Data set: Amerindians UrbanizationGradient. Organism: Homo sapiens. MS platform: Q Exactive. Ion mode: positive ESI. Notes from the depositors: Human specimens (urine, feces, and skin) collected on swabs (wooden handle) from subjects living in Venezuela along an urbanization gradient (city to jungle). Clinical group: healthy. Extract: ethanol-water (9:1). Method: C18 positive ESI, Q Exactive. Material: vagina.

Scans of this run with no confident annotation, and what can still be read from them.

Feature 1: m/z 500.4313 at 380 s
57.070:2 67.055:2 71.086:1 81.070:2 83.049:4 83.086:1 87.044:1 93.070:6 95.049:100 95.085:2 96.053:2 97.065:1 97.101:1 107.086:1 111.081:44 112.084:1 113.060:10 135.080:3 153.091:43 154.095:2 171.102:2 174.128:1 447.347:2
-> Ranked ion formulas (unconfirmed): C29H58NO5+ 0.73. Under C29H58NO5+: fragment formulas: 153.091 C9H13O2+, 113.060 C6H9O2+, 111.081 C7H11O+, 95.049 C6H7O+, 93.070 C7H9+, 83.049 C5H7O+.

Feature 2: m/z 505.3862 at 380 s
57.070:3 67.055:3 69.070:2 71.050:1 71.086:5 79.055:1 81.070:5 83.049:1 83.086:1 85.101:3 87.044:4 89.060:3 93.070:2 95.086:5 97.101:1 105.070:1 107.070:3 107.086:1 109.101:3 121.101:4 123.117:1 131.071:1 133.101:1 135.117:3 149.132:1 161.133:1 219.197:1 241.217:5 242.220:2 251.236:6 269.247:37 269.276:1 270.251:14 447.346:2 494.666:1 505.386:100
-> Fragments with one fitting formula: 135.117 C10H15+, 109.101 C8H13+, 107.070 C4H11O3+, 95.086 C7H11+, 93.070 C7H9+, 89.060 C4H9O2+, 87.044 C4H7O2+, 85.101 C6H13+, 81.070 C6H9+, 71.086 C5H11+, 69.070 C5H9+, 67.055 C5H7+, 57.070 C4H9+.

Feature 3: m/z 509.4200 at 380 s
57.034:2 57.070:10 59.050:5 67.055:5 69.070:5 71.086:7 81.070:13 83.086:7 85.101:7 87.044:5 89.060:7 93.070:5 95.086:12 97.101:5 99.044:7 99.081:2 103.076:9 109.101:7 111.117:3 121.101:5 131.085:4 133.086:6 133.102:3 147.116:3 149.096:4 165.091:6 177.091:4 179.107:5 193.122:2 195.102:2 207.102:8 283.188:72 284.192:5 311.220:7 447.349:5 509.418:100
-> Fragments with one fitting formula: 109.101 C8H13+, 97.101 C7H13+, 95.086 C7H11+, 93.070 C7H9+, 89.060 C4H9O2+, 87.044 C4H7O2+, 85.101 C6H13+, 83.086 C6H11+, 81.070 C6H9+, 71.086 C5H11+, 69.070 C5H9+, 67.055 C5H7+, 59.050 C3H7O+, 57.070 C4H9+.

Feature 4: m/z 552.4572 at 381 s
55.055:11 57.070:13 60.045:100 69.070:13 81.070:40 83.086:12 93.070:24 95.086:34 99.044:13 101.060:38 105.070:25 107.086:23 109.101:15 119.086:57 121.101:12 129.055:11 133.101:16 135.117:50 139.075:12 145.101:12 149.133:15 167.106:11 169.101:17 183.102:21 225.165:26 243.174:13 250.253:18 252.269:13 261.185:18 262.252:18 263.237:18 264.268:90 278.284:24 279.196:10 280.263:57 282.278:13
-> Fragments with one fitting formula: 169.101 C13H13+, 149.133 C11H17+, 145.101 C11H13+, 135.117 C10H15+, 119.086 C9H11+, 109.101 C8H13+, 107.086 C8H11+, 105.070 C8H9+, 95.086 C7H11+, 93.070 C7H9+, 83.086 C6H11+, 81.070 C6H9+, 69.070 C5H9+, 60.045 C2H6NO+, 57.070 C4H9+, 55.055 C4H7+.

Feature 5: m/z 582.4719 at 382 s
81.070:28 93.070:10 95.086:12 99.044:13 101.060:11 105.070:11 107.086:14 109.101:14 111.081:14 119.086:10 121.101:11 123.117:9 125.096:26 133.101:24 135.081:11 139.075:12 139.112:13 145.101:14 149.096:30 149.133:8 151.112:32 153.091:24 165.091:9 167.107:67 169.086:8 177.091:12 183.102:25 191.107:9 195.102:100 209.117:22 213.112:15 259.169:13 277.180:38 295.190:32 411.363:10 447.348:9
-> Ranked ion formulas (unconfirmed): C34H64NO6+ 0.70. Top candidate: [M+NH4]+ of C34H60O6. Under C34H64NO6+: assigned ions: 295.190 C17H27O4+, 277.180 C17H25O3+, 259.169 C17H23O2+, 213.112 C11H17O4+, 209.117 C12H17O3+, 195.102 C11H15O3+, 191.107 C12H15O2+, 183.102 C10H15O3+, 177.091 C11H13O2+, 169.086 C9H13O3+, 167.107 C10H15O2+, 165.091 C10H13O2+, 153.091 C9H13O2+, 151.112 C10H15O+, 149.133 C11H17+, 149.096 C10H13O+, 145.101 C11H13+, 139.112 C9H15O+, 139.075 C8H11O2+, 135.081 C9H11O+, 123.117 C9H15+, 119.086 C9H11+, 111.081 C7H11O+, 109.101 C8H13+, 107.086 C8H11+, 105.070 C8H9+, 101.060 C5H9O2+, 99.044 C5H7O2+, 95.086 C7H11+, 93.070 C7H9+, 81.070 C6H9+.

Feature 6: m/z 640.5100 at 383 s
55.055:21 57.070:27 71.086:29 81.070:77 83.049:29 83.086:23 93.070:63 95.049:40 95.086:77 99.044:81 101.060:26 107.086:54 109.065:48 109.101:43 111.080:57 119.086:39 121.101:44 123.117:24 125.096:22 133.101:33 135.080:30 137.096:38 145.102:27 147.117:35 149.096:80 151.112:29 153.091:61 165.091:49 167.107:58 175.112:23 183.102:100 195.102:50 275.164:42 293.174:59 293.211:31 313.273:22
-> Tentative composition C37H70NO7+. A better scan would help confirm this.
Peak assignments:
- 55.055 = C4H7+
- 57.070 = C4H9+
- 71.086 = C5H11+
- 81.070 = C6H9+
- 83.049 = C5H7O+
- 83.086 = C6H11+
- 93.070 = C7H9+
- 95.049 = C6H7O+
- 95.086 = C7H11+
- 99.044 = C5H7O2+
- 101.060 = C5H9O2+
- 107.086 = C8H11+
- 109.065 = C7H9O+
- 109.101 = C8H13+
- 111.080 = C7H11O+
- 119.086 = C9H11+
- 123.117 = C9H15+
- 135.080 = C9H11O+
- 137.096 = C9H13O+
- 145.102 = C11H13+
- 147.117 = C11H15+
- 149.096 = C10H13O+
- 151.112 = C10H15O+
- 153.091 = C9H13O2+
- 165.091 = C10H13O2+
- 167.107 = C10H15O2+
- 175.112 = C12H15O+
- 183.102 = C10H15O3+
- 195.102 = C11H15O3+
- 275.164 = C17H23O3+
- 293.174 = C17H25O4+
- 293.211 = C18H29O3+
- 313.273 = C19H37O3+

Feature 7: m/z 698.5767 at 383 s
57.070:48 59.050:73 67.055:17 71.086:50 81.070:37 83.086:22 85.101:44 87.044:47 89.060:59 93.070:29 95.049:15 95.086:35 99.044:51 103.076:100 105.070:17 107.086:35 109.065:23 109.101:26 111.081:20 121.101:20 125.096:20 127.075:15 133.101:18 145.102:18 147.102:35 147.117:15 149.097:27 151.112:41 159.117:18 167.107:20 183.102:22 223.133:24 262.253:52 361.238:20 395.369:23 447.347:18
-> Tentative composition C37H80NO10+. The call may need more than this one scan.
Peak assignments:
- 57.070 = C4H9+
- 59.050 = C3H7O+
- 67.055 = C5H7+
- 71.086 = C5H11+
- 81.070 = C6H9+
- 83.086 = C6H11+
- 85.101 = C6H13+
- 87.044 = C4H7O2+
- 93.070 = C7H9+
- 95.049 = C6H7O+
- 95.086 = C7H11+
- 99.044 = C5H7O2+
- 103.076 = C5H11O2+
- 105.070 = C8H9+
- 107.086 = C8H11+
- 109.065 = C7H9O+
- 109.101 = C8H13+
- 111.081 = C7H11O+
- 127.075 = C7H11O2+
- 145.102 = C11H13+
- 147.102 = C7H15O3+
- 147.117 = C11H15+
- 149.097 = C10H13O+
- 151.112 = C10H15O+
- 159.117 = C12H15+
- 167.107 = C10H15O2+
- 183.102 = C10H15O3+
- 223.133 = C13H19O3+
- 262.253 = C18H32N+
- 361.238 = C22H33O4+

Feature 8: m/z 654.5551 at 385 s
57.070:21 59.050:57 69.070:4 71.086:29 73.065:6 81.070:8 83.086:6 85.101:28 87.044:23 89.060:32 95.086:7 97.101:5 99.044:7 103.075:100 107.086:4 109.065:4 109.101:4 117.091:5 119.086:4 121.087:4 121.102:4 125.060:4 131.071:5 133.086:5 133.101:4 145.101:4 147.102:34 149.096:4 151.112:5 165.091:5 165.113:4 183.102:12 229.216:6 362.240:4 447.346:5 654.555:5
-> Tentatively CCCCCCCCCCCCCCCCCCOCCOCCOCCOCCOCCOCCOCCOCCOC or a related isomer (C35H72O9, [M+NH4]+).
Ranked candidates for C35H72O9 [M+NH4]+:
- CCCCCCCCCCCCCCCCCCOCCOCCOCCOCCOCCOCCOCCOCCOC (0.38)
- other (0.62)
Peak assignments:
- 57.070 = C4H9+
- 59.050 = C3H7O+
- 71.086 = C5H11+
- 73.065 = C4H9O+
- 81.070 = C6H9+
- 83.086 = C6H11+
- 85.101 = C6H13+
- 87.044 = C4H7O2+
- 95.086 = C7H11+
- 97.101 = C7H13+
- 99.044 = C5H7O2+
- 103.075 = C5H11O2+
- 107.086 = C8H11+
- 109.065 = C7H9O+
- 109.101 = C8H13+
- 117.091 = C6H13O2+
- 119.086 = C9H11+
- 131.071 = C6H11O3+
- 147.102 = C7H15O3+
- 149.096 = C10H13O+
- 151.112 = C10H15O+
- 165.091 = C10H13O2+
- 165.113 = C7H17O4+
- 183.102 = C10H15O3+
- 229.216 = C14H29O2+
- 654.555 = C35H76NO9+ precursor
